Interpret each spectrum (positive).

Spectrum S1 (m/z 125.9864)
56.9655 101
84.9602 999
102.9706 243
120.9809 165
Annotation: Likely calcium adduct ion: CaC3H4NO2+. (p = 0.65). Retention time: 359 s.

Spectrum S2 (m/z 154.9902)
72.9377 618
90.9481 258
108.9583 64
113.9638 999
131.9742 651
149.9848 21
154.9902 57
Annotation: Likely inorganic or metal-containing ion. (p = 0.80). Retention time: 361 s.

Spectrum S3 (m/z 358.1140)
81.0705 111 C6H9+
87.0446 279 C4H7O2+
88.0220 76 C3H6NS+
91.0217 205 C3H7OS+
95.0859 111 C7H11+
107.0858 129 C8H11+
109.1011 128 C8H13+
119.0861 88 C9H11+
133.0318 999 C5H9O2S+
135.1169 146 C10H15+
148.0430 92 C5H10NO2S+
149.1324 68 C11H17+
161.1324 125 C12H17+
163.0747 120 C10H11O2+
175.1486 73 C13H19+
246.1136 56 C14H16NO3+
275.1998 64
279.0920 134 C14H17NO3S+•
310.1116 117 C15H20NO4S+ (CH4S lost)
Annotation: Tentative composition C16H24NO4S2+. (p = 0.54). Retention time: 365 s.

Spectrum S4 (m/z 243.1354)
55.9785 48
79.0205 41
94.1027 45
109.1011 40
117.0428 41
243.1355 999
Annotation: Tentative composition C14H20NaO2+. This scan alone may not settle the call. Retention time: 366 s.

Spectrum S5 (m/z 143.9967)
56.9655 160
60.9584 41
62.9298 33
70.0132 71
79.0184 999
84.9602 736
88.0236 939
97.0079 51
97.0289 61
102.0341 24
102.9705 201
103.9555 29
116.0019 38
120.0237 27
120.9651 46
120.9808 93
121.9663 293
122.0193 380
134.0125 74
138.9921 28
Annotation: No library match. Formula: undetermined. Small ions: 97.0289 C5H5O2+, 79.0184 C5H3O+. Retention time: 366 s.

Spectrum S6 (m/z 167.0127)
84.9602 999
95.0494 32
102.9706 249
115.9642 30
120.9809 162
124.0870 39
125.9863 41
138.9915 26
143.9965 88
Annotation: Likely inorganic or metal-containing ion. (p = 0.80). Retention time: 375 s.

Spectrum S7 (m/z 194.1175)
58.0659 180 C3H8N+
81.0706 30 C6H9+
107.0491 32 C7H7O+ (C4H9NO lost)
109.1009 18
135.0440 634 C8H7O2+ (C3H9N lost)
194.1174 999 C11H16NO2+ precursor
Annotation: [M]+ of C11H16NO2; best candidate, uncertain: (4-carboxyphenyl)methyl-trimethylazanium, C[N+](C)(C)Cc1ccc(C(=O)O)cc1. (p = 0.58). Retention time: 384 s.
Ranked candidates for C11H16NO2 [M]+: (4-carboxyphenyl)methyl-trimethylazanium, C[N+](C)(C)Cc1ccc(C(=O)O)cc1, p=0.58 | (3-carboxyphenyl)methyl-trimethylazanium, C[N+](C)(C)Cc1cccc(C(=O)O)c1, p=0.06 | none of these, p=0.36

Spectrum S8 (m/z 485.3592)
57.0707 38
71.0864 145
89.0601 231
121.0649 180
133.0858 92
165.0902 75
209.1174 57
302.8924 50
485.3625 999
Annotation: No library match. Formula: undetermined. Small ions: 133.0858 C6H13O3+, 121.0649 C8H9O+, 89.0601 C4H9O2+. Retention time: 385 s.

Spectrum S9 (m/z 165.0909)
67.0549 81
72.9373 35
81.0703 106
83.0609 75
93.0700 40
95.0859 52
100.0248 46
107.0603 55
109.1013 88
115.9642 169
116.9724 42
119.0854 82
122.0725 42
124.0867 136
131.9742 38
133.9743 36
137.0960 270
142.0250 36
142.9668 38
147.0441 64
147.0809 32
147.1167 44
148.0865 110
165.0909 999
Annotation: Ion C10H13O2+, likely [M+H]+ of C10H12O2; structure open. Retention time: 386 s.

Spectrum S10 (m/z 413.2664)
81.0707 80 C6H9+
93.9183 62
109.1016 142 C8H13+
135.1162 92 C10H15+
147.1166 82 C11H15+
149.1324 76 C11H17+
161.1319 104 C12H17+
175.1476 75 C13H19+
187.0351 82
260.9054 76
327.1662 70
413.2657 999 C24H38NaO4+ precursor
Annotation: Tentative composition C24H38NaO4+. (p = 0.72). Retention time: 388 s.
Ranked candidates for C24H38O4 [M+Na]+: 3beta,19-Dihydroxychol-5-en-24-oic Acid, CC(CCC(=O)O)C1CCC2C3CC=C4CC(O)CCC4(CO)C3CCC12C, p=0.11 | C=C(C)C(O)CCC(C)=CCCC(C)=CCCC1CCC(C(=C)C(=O)O)OC1, p=0.05 | CC1=CC2CC(C)=C(CCC3(C)CCC(C(C)C(=O)O)OO3)C(C)(C)C2CC1, p=0.04 | none of these, p=0.80

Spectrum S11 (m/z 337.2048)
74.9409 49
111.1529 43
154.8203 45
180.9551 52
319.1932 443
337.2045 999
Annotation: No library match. Candidate ion formulas, none certain: C19H30ClN2O+, score 0.10. Retention time: 390 s.

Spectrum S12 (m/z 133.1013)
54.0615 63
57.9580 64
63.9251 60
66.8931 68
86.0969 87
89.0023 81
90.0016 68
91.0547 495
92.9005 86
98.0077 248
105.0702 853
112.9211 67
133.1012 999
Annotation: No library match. Formula: undetermined. Precursor loses C2H4 to 105.0702, C3H6 to 91.0547. Small ions: 105.0702 C8H9+, 91.0547 C7H7+. Retention time: 390 s.

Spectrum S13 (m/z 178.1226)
58.0659 182 C3H8N+
64.0519 46
78.9639 39
81.0705 151 C6H9+ (C5H7NO lost)
91.0547 140 C7H7+ (C4H9NO lost)
93.0705 59 C7H9+ (C4H7NO lost)
95.0859 118 C7H11+ (C4H5NO lost)
107.0857 57 C8H11+ (C3H5NO lost)
109.1015 78 C8H13+ (C3H3NO lost)
119.0493 556 C8H7O+ (C3H9N lost)
121.1015 113 C9H13+ (C2H3NO lost)
146.9616 76
155.9747 147
172.9529 70
178.1226 999 C11H16NO+ precursor
Annotation: Ion C11H16NO+, likely [M]+ of C11H16NO; structure open. (p = 0.85). Retention time: 394 s.
Ranked candidates for C11H16NO [M]+: (2-formylphenyl)methyl-trimethylazanium, C[N+](C)(C)Cc1ccccc1C=O, p=0.35 | trimethyl(phenacyl)azanium, C[N+](C)(C)CC(=O)c1ccccc1, p=0.14 | (3-formylphenyl)methyl-trimethylazanium, C[N+](C)(C)Cc1cccc(C=O)c1, p=0.12 | (4-formylphenyl)methyl-trimethylazanium, C[N+](C)(C)Cc1ccc(C=O)cc1, p=0.10 | none of these, p=0.29

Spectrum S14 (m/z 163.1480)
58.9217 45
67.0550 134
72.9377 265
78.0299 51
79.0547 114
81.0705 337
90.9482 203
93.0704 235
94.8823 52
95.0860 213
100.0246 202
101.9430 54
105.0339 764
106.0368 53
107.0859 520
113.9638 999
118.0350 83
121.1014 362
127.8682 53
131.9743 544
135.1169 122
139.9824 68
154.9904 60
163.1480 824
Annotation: Tentative composition C12H19+. Retention time: 396 s.

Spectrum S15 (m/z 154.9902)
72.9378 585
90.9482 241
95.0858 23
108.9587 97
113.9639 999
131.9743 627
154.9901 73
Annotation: Likely inorganic or metal-containing ion. (p = 0.80). Retention time: 396 s.

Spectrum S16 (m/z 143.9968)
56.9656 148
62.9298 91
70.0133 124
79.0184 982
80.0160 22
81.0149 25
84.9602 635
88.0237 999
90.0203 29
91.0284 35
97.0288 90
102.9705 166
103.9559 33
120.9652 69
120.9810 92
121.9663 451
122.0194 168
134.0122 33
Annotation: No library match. Formula: undetermined. Small ions: 97.0288 C5H5O2+, 79.0184 C5H3O+. Retention time: 397 s.

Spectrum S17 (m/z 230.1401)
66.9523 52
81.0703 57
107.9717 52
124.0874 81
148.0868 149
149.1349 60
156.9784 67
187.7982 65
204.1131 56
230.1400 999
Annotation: Composition C12H16N5+; not identified further. This scan alone may not settle the call. Retention time: 397 s.

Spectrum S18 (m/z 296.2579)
71.0862 61 C5H11+
71.8787 44
81.0700 77 C6H9+
95.0863 59 C7H11+
110.0603 176 C6H8NO+
228.0073 62
232.9275 67
250.2534 107 C17H32N+ (CH2O2 lost)
278.2478 999 C18H32NO+ (H2O lost)
279.2517 69
296.2550 77
Annotation: Ion C18H34NO2+, likely [M+H]+ of C18H33NO2; structure open. (p = 0.82). Retention time: 400 s.

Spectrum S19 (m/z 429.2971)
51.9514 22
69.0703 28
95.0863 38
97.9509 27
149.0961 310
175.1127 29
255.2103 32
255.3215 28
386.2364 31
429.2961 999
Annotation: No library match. Formula: undetermined. Small ions: 149.0961 C10H13O+, 69.0703 C5H9+. Retention time: 403 s.

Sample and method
Source: Rattus norvegicus
Instrument: Q Exactive
Study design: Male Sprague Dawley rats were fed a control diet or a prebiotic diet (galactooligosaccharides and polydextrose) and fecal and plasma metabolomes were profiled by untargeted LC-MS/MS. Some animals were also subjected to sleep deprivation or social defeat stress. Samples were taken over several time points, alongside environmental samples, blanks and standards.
Time: time point 3
Treatment: control diet
Latitude and longitude as deposited: 42.06 N, 87.67 W
Strain: Sprague Dawley
Sleep: sleep deprivation
Method: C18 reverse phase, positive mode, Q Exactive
Material: feces
Extract: methanol-water methanol-water (1:1)
Dataset: ONR Primary - Stool and Plasma
Keywords: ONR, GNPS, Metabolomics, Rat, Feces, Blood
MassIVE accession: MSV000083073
